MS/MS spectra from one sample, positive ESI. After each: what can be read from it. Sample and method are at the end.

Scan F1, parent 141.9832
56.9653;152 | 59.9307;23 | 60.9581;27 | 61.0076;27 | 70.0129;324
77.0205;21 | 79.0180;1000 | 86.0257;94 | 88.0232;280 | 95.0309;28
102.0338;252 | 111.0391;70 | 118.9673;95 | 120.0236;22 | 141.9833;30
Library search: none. No confident formula. By mass alone: 79.0180 C5H3O+. RT 417 s.

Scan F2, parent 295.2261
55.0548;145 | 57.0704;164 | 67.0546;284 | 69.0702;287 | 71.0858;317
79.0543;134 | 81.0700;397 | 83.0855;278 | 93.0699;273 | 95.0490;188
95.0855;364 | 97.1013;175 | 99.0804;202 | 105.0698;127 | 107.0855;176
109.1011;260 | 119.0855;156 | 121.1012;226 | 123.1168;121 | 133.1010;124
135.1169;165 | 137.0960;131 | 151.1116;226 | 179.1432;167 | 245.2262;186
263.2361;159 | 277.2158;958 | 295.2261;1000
Ion C18H31O3+, likely [M+H]+ of C18H30O3; structure open. Likely class: Fatty Acyls. Estimated probability 0.96. RT 417 s.
Annotated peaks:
  55.0548 = C4H7+
  57.0704 = C4H9+
  67.0546 = C5H7+
  69.0702 = C5H9+
  71.0858 = C5H11+
  79.0543 = C6H7+
  81.0700 = C6H9+
  83.0855 = C6H11+
  93.0699 = C7H9+
  95.0490 = C6H7O+
  95.0855 = C7H11+
  97.1013 = C7H13+
  99.0804 = C6H11O+
  105.0698 = C8H9+
  107.0855 = C8H11+
  109.1011 = C8H13+
  119.0855 = C9H11+
  121.1012 = C9H13+
  123.1168 = C9H15+
  133.1010 = C10H13+
  135.1169 = C10H15+
  137.0960 = C9H13O+
  151.1116 = C10H15O+
  179.1432 = C12H19O+
  277.2158 = C18H29O2+
  295.2261 = precursor

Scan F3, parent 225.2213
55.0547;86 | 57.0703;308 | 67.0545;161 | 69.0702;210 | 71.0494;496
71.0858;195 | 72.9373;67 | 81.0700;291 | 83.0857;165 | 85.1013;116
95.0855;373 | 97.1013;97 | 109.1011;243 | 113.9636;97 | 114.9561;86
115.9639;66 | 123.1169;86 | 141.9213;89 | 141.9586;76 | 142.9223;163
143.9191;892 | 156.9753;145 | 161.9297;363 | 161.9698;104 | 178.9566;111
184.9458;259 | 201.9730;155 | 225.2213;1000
Best ion formula, uncertain: C15H29O+. Estimated probability 0.76. RT 418 s.
Annotated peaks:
  55.0547 = C4H7+
  57.0703 = C4H9+
  67.0545 = C5H7+
  69.0702 = C5H9+
  71.0494 = C4H7O+
  71.0858 = C5H11+
  81.0700 = C6H9+
  83.0857 = C6H11+
  85.1013 = C6H13+
  95.0855 = C7H11+
  97.1013 = C7H13+
  109.1011 = C8H13+
  123.1169 = C9H15+
  225.2213 = precursor

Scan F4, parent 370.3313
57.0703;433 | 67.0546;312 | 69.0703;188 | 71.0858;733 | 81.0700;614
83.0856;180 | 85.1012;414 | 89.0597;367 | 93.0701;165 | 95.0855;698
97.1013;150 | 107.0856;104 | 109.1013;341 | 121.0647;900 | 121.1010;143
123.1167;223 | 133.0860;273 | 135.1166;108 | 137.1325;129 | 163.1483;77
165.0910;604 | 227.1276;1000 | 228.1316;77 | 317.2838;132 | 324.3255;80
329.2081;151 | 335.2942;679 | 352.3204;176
Best ion formula, uncertain: C22H44NO3+. Estimated probability 0.69. RT 418 s.
Annotated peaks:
  57.0703 = C4H9+
  67.0546 = C5H7+
  69.0703 = C5H9+
  71.0858 = C5H11+
  81.0700 = C6H9+
  83.0856 = C6H11+
  85.1012 = C6H13+
  93.0701 = C7H9+
  95.0855 = C7H11+
  97.1013 = C7H13+
  107.0856 = C8H11+
  109.1013 = C8H13+
  121.0647 = C8H9O+
  121.1010 = C9H13+
  123.1167 = C9H15+
  135.1166 = C10H15+
  137.1325 = C10H17+
  163.1483 = C12H19+
  165.0910 = C10H13O2+
  317.2838 = C22H37O+
  324.3255 = C21H42NO+
  335.2942 = C22H39O2+
  352.3204 = C22H42NO2+

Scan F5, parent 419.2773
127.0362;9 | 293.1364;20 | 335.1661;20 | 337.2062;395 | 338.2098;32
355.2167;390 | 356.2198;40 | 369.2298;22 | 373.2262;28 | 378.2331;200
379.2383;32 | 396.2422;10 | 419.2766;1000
Composition C23H40NaO5+; not identified further. Another ion of the same compound would help confirm this. RT 419 s.

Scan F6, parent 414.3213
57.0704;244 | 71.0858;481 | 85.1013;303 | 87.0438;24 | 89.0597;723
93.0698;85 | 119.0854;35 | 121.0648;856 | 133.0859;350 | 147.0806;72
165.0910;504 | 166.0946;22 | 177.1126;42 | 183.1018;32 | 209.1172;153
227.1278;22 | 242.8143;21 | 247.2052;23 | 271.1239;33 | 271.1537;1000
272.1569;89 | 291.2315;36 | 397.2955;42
[M+NH4]+ of C23H40O5; a weak lead is nonoxynol 4, CCCCCCCCCc1ccc(OCCOCCOCCOCCO)cc1 or something close to it. Estimated probability 0.51. RT 419 s.
Annotated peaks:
  57.0704 = C4H9+
  71.0858 = C5H11+
  85.1013 = C6H13+
  93.0698 = C7H9+
  121.0648 = C8H9O+
  147.0806 = C10H11O+
  165.0910 = C10H13O2+
  209.1172 = C12H17O3+
  271.1537 = C14H23O5+
  397.2955 = C23H41O5+
Candidates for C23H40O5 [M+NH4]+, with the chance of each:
  CCCCCCC(C)(C)c1ccc(OCCOCCOCCOCCO)cc1 0.30
  nonoxynol 4, CCCCCCCCCc1ccc(OCCOCCOCCOCCO)cc1 0.19
  something else 0.51

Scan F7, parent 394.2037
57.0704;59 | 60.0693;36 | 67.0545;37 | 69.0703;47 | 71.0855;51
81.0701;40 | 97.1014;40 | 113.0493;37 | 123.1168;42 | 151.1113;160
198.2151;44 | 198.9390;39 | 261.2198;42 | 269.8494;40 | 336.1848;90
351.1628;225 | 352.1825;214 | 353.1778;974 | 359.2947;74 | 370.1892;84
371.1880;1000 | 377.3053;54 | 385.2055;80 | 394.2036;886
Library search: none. No confident formula. By mass alone: 71.0855 C5H11+, 57.0704 C4H9+. RT 420 s.

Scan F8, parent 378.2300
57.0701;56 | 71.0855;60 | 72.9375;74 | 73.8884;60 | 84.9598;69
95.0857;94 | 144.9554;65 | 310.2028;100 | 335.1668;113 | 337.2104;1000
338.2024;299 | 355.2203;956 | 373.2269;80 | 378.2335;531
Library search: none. No confident formula. By mass alone: 95.0857 C7H11+, 71.0855 C5H11+, 57.0701 C4H9+. RT 420 s.

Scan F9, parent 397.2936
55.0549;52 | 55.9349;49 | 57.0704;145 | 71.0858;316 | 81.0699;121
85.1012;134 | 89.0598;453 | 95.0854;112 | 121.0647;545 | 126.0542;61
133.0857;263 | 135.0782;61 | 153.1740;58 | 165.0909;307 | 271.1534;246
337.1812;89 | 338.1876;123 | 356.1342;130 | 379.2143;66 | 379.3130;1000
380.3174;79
Best ion formula, uncertain: C23H41O5+. This scan alone may not settle the call. Estimated probability 0.71. RT 421 s.
Annotated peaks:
  55.0549 = C4H7+
  57.0704 = C4H9+
  71.0858 = C5H11+
  81.0699 = C6H9+
  85.1012 = C6H13+
  95.0854 = C7H11+
  121.0647 = C8H9O+
  165.0909 = C10H13O2+
  271.1534 = C14H23O5+

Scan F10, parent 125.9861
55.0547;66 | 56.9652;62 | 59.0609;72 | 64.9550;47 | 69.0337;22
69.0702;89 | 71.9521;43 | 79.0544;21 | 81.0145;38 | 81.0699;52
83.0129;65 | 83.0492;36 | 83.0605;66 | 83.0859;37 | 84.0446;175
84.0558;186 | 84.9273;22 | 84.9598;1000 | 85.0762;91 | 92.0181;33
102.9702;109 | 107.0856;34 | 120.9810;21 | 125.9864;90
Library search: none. No confident formula. RT 421 s.

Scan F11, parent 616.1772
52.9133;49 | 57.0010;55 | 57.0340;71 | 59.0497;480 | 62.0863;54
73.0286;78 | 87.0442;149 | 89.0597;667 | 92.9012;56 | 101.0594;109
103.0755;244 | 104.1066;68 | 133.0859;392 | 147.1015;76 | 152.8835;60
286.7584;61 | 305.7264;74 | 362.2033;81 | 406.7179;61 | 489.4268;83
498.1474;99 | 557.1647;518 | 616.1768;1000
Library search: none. Tentative formulas, best first: C28H30N3O13+, score 0.11. By mass alone: 147.1015 C7H15O3+, 133.0859 C6H13O3+, 104.1066 C5H14NO+, 103.0755 C5H11O2+, 89.0597 C4H9O2+, 87.0442 C4H7O2+, 73.0286 C3H5O2+, 59.0497 C3H7O+, 57.0340 C3H5O+. RT 422 s.

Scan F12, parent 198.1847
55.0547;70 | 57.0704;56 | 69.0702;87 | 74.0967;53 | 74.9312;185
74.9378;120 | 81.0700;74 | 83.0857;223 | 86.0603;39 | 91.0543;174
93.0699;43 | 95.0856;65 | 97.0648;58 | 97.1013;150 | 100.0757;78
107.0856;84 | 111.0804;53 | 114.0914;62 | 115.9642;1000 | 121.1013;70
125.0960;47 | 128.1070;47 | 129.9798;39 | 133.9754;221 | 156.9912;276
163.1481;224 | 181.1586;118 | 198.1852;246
Composition C12H24NO+; not identified further. Much of the strong signal is not assigned to this ion. RT 422 s.

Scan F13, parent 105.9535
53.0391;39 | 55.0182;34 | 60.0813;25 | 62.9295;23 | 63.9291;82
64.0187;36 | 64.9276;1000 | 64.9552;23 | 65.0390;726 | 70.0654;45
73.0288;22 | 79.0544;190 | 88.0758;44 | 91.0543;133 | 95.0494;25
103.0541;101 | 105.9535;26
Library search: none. No confident formula. RT 422 s.

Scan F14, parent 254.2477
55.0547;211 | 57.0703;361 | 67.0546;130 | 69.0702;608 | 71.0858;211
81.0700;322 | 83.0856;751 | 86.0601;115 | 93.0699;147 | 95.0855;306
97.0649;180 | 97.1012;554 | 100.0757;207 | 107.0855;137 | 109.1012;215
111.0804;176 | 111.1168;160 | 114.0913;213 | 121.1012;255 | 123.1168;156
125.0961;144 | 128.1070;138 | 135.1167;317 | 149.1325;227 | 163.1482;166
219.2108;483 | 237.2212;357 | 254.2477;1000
Ion C16H32NO+, likely [M+H]+ of C16H31NO; structure open. Likely class: Fatty Acyls. Estimated probability 0.75. RT 423 s.
Annotated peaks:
  55.0547 = C4H7+
  57.0703 = C4H9+
  67.0546 = C5H7+
  69.0702 = C5H9+
  71.0858 = C5H11+
  81.0700 = C6H9+
  83.0856 = C6H11+
  86.0601 = C4H8NO+
  93.0699 = C7H9+
  95.0855 = C7H11+
  97.0649 = C6H9O+
  97.1012 = C7H13+
  100.0757 = C5H10NO+
  107.0855 = C8H11+
  109.1012 = C8H13+
  111.0804 = C7H11O+
  111.1168 = C8H15+
  114.0913 = C6H12NO+
  121.1012 = C9H13+
  123.1168 = C9H15+
  125.0961 = C8H13O+
  128.1070 = C7H14NO+
  135.1167 = C10H15+
  219.2108 = C16H27+
  237.2212 = C16H29O+
  254.2477 = precursor

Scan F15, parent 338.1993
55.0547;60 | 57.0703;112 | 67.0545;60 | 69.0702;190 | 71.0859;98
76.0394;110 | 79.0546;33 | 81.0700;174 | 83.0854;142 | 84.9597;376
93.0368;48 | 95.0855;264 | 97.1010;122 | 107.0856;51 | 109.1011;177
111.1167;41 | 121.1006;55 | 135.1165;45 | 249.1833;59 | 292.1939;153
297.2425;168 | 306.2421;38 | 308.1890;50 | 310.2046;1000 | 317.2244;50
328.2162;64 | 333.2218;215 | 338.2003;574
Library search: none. No confident formula. Neutral losses: CO to 310.2046, CH2O2 to 292.1939. By mass alone: 121.1006 C9H13+, 109.1011 C8H13+, 107.0856 C8H11+, 97.1010 C7H13+, 95.0855 C7H11+, 83.0854 C6H11+, 81.0700 C6H9+, 76.0394 C2H6NO2+, 71.0859 C5H11+, 69.0702 C5H9+, 67.0545 C5H7+, 57.0703 C4H9+, 55.0547 C4H7+. RT 423 s.

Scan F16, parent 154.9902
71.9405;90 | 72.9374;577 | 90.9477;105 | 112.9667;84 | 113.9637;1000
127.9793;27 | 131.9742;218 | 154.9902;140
Likely inorganic or metal-containing ion. Estimated probability 0.80. RT 424 s.

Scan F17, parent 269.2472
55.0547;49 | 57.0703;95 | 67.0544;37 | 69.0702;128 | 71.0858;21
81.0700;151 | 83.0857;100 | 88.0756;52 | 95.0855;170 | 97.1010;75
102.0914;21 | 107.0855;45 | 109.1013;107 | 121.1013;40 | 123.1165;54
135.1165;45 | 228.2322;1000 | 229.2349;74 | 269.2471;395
Composition C17H33O2+; not identified further. RT 424 s.

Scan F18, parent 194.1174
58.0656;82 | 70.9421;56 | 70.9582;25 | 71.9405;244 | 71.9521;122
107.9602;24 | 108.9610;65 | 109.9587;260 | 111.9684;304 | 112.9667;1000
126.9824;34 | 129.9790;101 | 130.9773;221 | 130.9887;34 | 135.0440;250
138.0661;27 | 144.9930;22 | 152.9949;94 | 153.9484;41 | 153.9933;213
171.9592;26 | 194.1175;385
Composition C11H16NO2+; not identified further. This scan alone may not settle the call. Much of the strong signal is not assigned to this ion. RT 425 s.

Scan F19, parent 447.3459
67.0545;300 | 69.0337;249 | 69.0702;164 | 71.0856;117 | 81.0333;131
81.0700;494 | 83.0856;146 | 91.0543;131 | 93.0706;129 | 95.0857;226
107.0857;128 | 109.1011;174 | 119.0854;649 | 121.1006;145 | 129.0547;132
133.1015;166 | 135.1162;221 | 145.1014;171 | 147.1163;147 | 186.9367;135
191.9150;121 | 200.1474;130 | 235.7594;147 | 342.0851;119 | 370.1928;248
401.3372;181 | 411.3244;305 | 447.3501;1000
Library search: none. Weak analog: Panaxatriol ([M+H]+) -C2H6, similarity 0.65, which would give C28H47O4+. Tentative formulas, best first: C28H47O4+, score 0.90. If C28H47O4+: main product ions: 411.3244 C28H43O2+, 147.1163 C11H15+, 145.1014 C11H13+, 135.1162 C10H15+, 133.1015 C10H13+, 129.0547 C6H9O3+, 121.1006 C9H13+, 119.0854 C9H11+, 109.1011 C8H13+, 107.0857 C8H11+, 95.0857 C7H11+, 93.0706 C7H9+, 91.0543 C7H7+, 83.0856 C6H11+, 81.0700 C6H9+, 81.0333 C5H5O+, 71.0856 C5H11+, 69.0702 C5H9+, 69.0337 C4H5O+, 67.0545 C5H7+. Neutral losses: 2 H2O to 411.3244. RT 425 s.

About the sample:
Organism: Mus musculus
MS platform: Q Exactive
Method: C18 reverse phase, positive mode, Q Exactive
Material: serum
Strain: C57BL/6N
Extract: methanol-water (4:1)
Treatment: sleep deprivation
Data set: ONR Primary - plasma
Tags: sleep, GNPS, plasma, metabolomics
Repository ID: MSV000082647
